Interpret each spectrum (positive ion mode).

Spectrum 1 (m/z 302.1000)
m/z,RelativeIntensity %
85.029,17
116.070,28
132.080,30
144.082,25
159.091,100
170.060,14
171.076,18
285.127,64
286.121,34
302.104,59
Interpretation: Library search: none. No formula scored well. Small ions: 159.091 C10H11N2+, 144.082 C10H10N+, 116.070 C5H10NO2+, 85.029 C4H5O2+. Often a marker: 159.091 (tryptophan immonium); isomers are possible. Retention 140 s.

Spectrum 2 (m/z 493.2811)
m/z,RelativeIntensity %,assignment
107.049,8,C7H7O+
129.138,9,C7H17N2+
155.115,7,
240.174,9,C17H22N+
247.079,10,
251.073,9,
265.087,16,C17H13O3+
419.201,7,
464.249,6,
493.280,100,C28H37N4O4+ precursor
Interpretation: Tentatively O=C1C2c3cc(ccc3OC2c2ccc(O)cc2)C2CC(O)=NCCCN1CCCCNCCCN2 or a related isomer (C28H36N4O4, [M+H]+). A better scan would help confirm this. Retention 147 s.
Structure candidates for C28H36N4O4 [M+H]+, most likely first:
  0.34 O=C1C2c3cc(ccc3OC2c2ccc(O)cc2)C2CC(O)=NCCCN1CCCCNCCCN2
  0.10 O=C1CC2NCCCNCCCCN(CCCN1)C(=O)C1c3c(cccc32)OC1c1ccc(O)cc1
  0.05 O=C1CC2NCCCNCCCCN(CCCN1)C(=O)C=Cc1ccc(O)c(c1)Oc1ccc2cc1
  0.51 not listed

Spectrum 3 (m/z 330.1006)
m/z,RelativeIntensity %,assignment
85.028,30,C4H5O2+
126.012,6,
129.054,26,C6H9O3+
139.020,9,C7H7OS+
147.065,14,C6H11O4+
149.058,20,
166.032,100,C8H8NOS+
167.034,9,
184.041,13,C8H10NO2S+
330.100,77,C14H20NO6S+ precursor
Interpretation: Best ion formula, uncertain: C14H20NO6S+. Retention 121 s.

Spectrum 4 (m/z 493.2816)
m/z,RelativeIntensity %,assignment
207.080,17,C15H11O+
226.102,10,
229.203,15,C11H25N4O+
240.166,8,
251.070,14,C16H11O3+
265.086,12,C17H13O3+
267.059,8,
464.253,23,C27H34N3O4+
466.268,9,C27H36N3O4+
493.280,100,C28H37N4O4+ precursor
Interpretation: Tentatively O=C1C2c3cc(ccc3OC2c2ccc(O)cc2)C2CC(O)=NCCCN1CCCCNCCCN2 or a related isomer (C28H36N4O4, [M+H]+). A better scan would help confirm this. Retention 146 s.
Structure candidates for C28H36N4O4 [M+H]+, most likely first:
  0.34 O=C1C2c3cc(ccc3OC2c2ccc(O)cc2)C2CC(O)=NCCCN1CCCCNCCCN2
  0.10 O=C1CC2NCCCNCCCCN(CCCN1)C(=O)C1c3c(cccc32)OC1c1ccc(O)cc1
  0.05 O=C1CC2NCCCNCCCCN(CCCN1)C(=O)C=Cc1ccc(O)c(c1)Oc1ccc2cc1
  0.51 not listed

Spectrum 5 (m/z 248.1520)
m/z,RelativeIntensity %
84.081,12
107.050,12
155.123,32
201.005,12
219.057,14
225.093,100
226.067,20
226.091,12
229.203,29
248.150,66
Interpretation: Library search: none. No formula scored well. Small ions: 84.081 C5H10N+. Retention 138 s.

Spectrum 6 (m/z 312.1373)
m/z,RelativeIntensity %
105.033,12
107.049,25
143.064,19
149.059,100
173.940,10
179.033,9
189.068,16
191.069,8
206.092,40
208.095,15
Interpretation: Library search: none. Tentative formulas, best first: C14H22N3O3S+ 0.26. Retention 114 s.

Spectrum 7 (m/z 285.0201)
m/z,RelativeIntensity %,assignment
92.049,19,C6H6N+
94.070,4,
108.044,20,C6H6NO+
130.018,6,
156.010,100,
157.014,5,
211.096,8,
219.040,4,
242.039,3,
285.020,15,C10H10ClN4O2S+ precursor
Interpretation: Tentatively Sulfachloropyridazine, Nc1ccc(S(=O)(=O)Nc2ccc(Cl)nn2)cc1 (C10H9ClN4O2S, [M+H]+). A better scan would help confirm this. Retention 150 s.
Structure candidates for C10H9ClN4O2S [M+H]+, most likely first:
  0.52 Sulfachloropyridazine, Nc1ccc(S(=O)(=O)Nc2ccc(Cl)nn2)cc1
  0.32 Sulfaclozine, Nc1ccc(S(=O)(=O)Nc2cncc(Cl)n2)cc1
  0.05 sulfachlorpyrazine, Nc1ccc(S(=O)(=O)Nc2cnc(Cl)cn2)cc1
  0.11 not listed

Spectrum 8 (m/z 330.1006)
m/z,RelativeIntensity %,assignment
85.028,32,C4H5O2+
129.054,28,C6H9O3+
133.051,6,
139.021,15,C7H7OS+
147.065,16,C6H11O4+
149.060,14,C9H9O2+
166.032,100,C8H8NOS+
167.033,8,
184.041,15,
330.099,65,C14H20NO6S+ precursor
Interpretation: Best ion formula, uncertain: C14H20NO6S+. Retention 118 s.

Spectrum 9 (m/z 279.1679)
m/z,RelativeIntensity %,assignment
86.097,60,C5H12N+
120.081,100,C8H10N+
123.083,10,
201.088,11,
213.072,11,
244.806,10,
247.901,11,
250.006,11,
273.105,12,
279.171,54,C15H23N2O3+ precursor
Interpretation: Tentatively Phenylalanylisoleucine, CCC(C)C(NC(=O)C(N)Cc1ccccc1)C(=O)O or a related isomer (C15H22N2O3, [M+H]+). A better scan would help confirm this. Retention 152 s.

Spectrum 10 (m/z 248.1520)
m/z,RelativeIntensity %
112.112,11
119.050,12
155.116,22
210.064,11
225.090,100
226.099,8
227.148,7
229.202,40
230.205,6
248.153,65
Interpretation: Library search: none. No formula scored well. Small ions: 112.112 C7H14N+. Retention 142 s.

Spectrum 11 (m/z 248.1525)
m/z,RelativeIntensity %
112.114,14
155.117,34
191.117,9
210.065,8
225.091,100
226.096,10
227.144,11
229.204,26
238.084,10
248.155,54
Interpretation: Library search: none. No formula scored well. Retention 138 s.

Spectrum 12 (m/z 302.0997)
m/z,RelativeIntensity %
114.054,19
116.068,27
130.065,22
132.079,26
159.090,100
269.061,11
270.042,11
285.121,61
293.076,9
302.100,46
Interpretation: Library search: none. No formula scored well. Small ions: 130.065 C9H8N+. Often a marker: 130.065 (indole methylene); isomers are possible. Retention 139 s.

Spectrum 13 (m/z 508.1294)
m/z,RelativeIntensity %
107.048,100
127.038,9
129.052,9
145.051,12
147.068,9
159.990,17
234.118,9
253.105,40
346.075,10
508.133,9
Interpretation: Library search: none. Tentative formulas, best first: C27H21F3N3O2S+ 0.45. Retention 147 s.

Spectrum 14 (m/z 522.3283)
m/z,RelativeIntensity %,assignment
183.148,24,C10H19N2O+
211.143,16,C11H19N2O2+
215.138,22,
308.198,18,
312.190,60,
313.196,11,
409.240,13,
471.696,15,
520.265,9,
522.333,100,C26H44N5O6+ precursor
Interpretation: Ion C26H44N5O6+, likely [M+H]+ of C26H43N5O6; structure open. Class: Polypeptides. A better scan would help confirm this. Retention 146 s.
Structure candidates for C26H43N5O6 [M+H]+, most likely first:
  0.08 CCC(C)C(N)C(=O)N1CCCC1C(=O)N1CCCC1C(=O)N1CCCC1C(=O)NC(C(=O)O)C(C)C (in silico)
  0.07 CC(C)CC(N)C(=O)N1CCCC1C(=O)N1CCCC1C(=O)N1CCCC1C(=O)NC(C(=O)O)C(C)C (in silico)
  0.85 not listed

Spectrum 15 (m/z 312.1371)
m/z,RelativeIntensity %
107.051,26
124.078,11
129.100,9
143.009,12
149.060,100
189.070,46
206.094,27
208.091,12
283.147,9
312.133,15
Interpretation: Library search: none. No formula scored well. Retention 116 s.

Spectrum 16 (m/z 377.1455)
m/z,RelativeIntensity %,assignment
149.057,21,C4H9N2O4+
153.050,6,C3H9N2O5+
187.090,5,
199.077,6,
200.071,6,C12H10NO2+
243.086,26,
244.090,8,
296.128,8,
359.058,6,
377.143,100,C17H21N4O6+ precursor
Interpretation: Tentatively Riboflavin, Cc1cc2nc3c(=O)[nH]c(=O)nc-3n(CC(O)C(O)C(O)CO)c2cc1C (C17H20N4O6, [M+H]+). Class: Pteridines and derivatives. Retention 136 s.
Structure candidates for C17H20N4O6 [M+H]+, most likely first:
  0.56 Riboflavin, Cc1cc2nc3c(=O)[nH]c(=O)nc-3n(CC(O)C(O)C(O)CO)c2cc1C
  0.08 Cc1ccc2c(nc3c(=O)[nH]c(=O)nc-3n2CC(O)C(O)C(O)CO)c1C
  0.36 not listed

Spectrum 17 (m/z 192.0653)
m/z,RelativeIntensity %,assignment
117.927,2,
128.050,5,C9H6N+
146.060,100,C9H8NO+
147.060,2,
174.054,19,C10H8NO2+
175.059,3,
192.064,16,C10H10NO3+ precursor
Interpretation: Likely (2-oxo-2,3-dihydro-1H-indol-3-yl)acetic acid, O=C(O)CC1C(O)=Nc2ccccc21 (C10H9NO3, [M+H]+). Retention 129 s.
Structure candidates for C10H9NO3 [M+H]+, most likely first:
  0.78 (2-oxo-2,3-dihydro-1H-indol-3-yl)acetic acid, O=C(O)CC1C(O)=Nc2ccccc21
  0.03 4-hydroxy-1,2-dihydroquinoline-2-carboxylic acid, O=C(O)C1C=C(O)c2ccccc2N1
  0.19 not listed

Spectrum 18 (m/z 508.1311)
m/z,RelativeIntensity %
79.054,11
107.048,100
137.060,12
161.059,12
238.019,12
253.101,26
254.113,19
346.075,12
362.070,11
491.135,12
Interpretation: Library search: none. No formula scored well. Small ions: 79.054 C6H7+. Retention 147 s.

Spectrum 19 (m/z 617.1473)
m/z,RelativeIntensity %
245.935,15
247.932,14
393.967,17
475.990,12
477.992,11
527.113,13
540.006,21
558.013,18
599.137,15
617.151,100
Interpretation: Ion formula C27H30NaO15+; adduct and structure open. A better scan would help confirm this. Retention 141 s.

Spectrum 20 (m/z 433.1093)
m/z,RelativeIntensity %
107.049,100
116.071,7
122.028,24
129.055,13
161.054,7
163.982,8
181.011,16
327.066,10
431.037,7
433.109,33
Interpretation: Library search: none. No formula scored well. Small ions: 116.071 C5H10NO2+. Retention 129 s.

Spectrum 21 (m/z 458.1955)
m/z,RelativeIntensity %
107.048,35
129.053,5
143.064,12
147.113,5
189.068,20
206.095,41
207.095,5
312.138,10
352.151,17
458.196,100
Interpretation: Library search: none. Tentative formulas, best first: C20H32N3O7S+ 0.09. Mass differences fit C6H10O4 to 312.138. Retention 115 s.

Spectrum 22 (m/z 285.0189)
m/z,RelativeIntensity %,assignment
92.048,19,
108.045,13,C6H6NO+
147.045,11,
156.012,100,C6H6NO2S+
240.128,9,
244.132,11,
245.284,10,
253.116,9,
261.075,9,
285.019,22,C10H10ClN4O2S+ precursor
Interpretation: Tentatively Sulfachloropyridazine, Nc1ccc(S(=O)(=O)Nc2ccc(Cl)nn2)cc1 (C10H9ClN4O2S, [M+H]+). Retention 153 s.
Structure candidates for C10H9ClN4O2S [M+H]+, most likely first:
  0.56 Sulfachloropyridazine, Nc1ccc(S(=O)(=O)Nc2ccc(Cl)nn2)cc1
  0.25 Sulfaclozine, Nc1ccc(S(=O)(=O)Nc2cncc(Cl)n2)cc1
  0.19 not listed

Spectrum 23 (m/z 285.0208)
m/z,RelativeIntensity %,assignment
92.048,12,C6H6N+
108.043,20,
120.050,6,
156.011,100,C6H6NO2S+
157.014,7,
252.814,4,
262.039,8,
283.114,4,
283.160,4,
285.022,39,C10H10ClN4O2S+ precursor
Interpretation: Tentatively Sulfachloropyridazine, Nc1ccc(S(=O)(=O)Nc2ccc(Cl)nn2)cc1 (C10H9ClN4O2S, [M+H]+). Class: Benzene and substituted derivatives. A better scan would help confirm this. Retention 152 s.
Structure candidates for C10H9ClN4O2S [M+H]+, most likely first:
  0.52 Sulfachloropyridazine, Nc1ccc(S(=O)(=O)Nc2ccc(Cl)nn2)cc1
  0.33 Sulfaclozine, Nc1ccc(S(=O)(=O)Nc2cncc(Cl)n2)cc1
  0.04 sulfachlorpyrazine, Nc1ccc(S(=O)(=O)Nc2cnc(Cl)cn2)cc1
  0.11 not listed

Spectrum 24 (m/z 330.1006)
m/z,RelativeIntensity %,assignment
85.028,29,C4H5O2+
126.013,7,
129.054,22,C6H9O3+
139.021,14,C7H7OS+
147.066,11,C6H11O4+
149.059,9,C9H9O2+
166.032,100,C8H8NOS+
167.033,8,
184.042,12,C8H10NO2S+
330.101,72,C14H20NO6S+ precursor
Interpretation: Best ion formula, uncertain: C14H20NO6S+. Retention 119 s.

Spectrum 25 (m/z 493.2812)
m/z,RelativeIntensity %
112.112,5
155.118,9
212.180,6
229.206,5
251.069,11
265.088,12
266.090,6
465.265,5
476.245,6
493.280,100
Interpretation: Ion formula C28H37N4O4+; adduct and structure open. A better scan would help confirm this. Retention 148 s.

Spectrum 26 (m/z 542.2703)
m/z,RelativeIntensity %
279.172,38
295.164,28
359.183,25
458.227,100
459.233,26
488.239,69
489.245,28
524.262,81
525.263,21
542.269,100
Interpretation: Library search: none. Tentative formulas, best first: C28H41NNaO8+ 0.71; C21H46NNaO11P+ 0.23. If right, neutral C28H41NO8, [M+Na]+. If C28H41NNaO8+: fragments: 524.262 C28H39NNaO7+, 279.172 C18H24NaO+. Mass differences fit H2O to 524.262, 3 H2O to 488.239. Retention 153 s.

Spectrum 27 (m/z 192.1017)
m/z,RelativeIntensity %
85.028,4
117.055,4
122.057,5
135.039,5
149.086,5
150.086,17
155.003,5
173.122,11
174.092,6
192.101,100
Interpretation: Best ion formula, uncertain: C11H14NO2+. Retention 121 s.

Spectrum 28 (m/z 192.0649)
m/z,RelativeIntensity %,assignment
128.050,9,C9H6N+
132.044,4,C8H6NO+
146.060,100,C9H8NO+
147.063,10,
174.055,30,C10H8NO2+
175.058,4,
192.065,22,C10H10NO3+ precursor
Interpretation: Likely (2-oxo-2,3-dihydro-1H-indol-3-yl)acetic acid, O=C(O)CC1C(O)=Nc2ccccc21 (C10H9NO3, [M+H]+). Class: Indoles and derivatives. Retention 128 s.
Structure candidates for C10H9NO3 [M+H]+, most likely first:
  0.78 (2-oxo-2,3-dihydro-1H-indol-3-yl)acetic acid, O=C(O)CC1C(O)=Nc2ccccc21
  0.03 4-hydroxy-1,2-dihydroquinoline-2-carboxylic acid, O=C(O)C1C=C(O)c2ccccc2N1
  0.19 not listed

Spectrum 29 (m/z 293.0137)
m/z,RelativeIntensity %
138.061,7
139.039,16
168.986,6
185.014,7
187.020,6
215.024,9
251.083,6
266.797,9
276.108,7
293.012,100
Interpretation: Best ion formula, uncertain: C9H10N4NaO2S2+. A better scan would help confirm this. Retention 131 s.

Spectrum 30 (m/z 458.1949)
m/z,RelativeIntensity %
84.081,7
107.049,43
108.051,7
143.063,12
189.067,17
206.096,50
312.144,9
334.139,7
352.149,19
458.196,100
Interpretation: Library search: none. Tentative formulas, best first: C20H32N3O7S+ 0.10. Small ions: 84.081 C5H10N+. Retention 113 s.

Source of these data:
Sample origin: Homo sapiens
Instrument: impact
Preparation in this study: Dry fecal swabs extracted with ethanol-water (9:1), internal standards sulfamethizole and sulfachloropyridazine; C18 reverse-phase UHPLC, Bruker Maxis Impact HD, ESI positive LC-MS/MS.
Extract: ethanol-water (9:1)
Time: day 18
Material: feces
Clinical group: healthy
Method: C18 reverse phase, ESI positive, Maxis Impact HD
Dataset: Malawi Legume Study
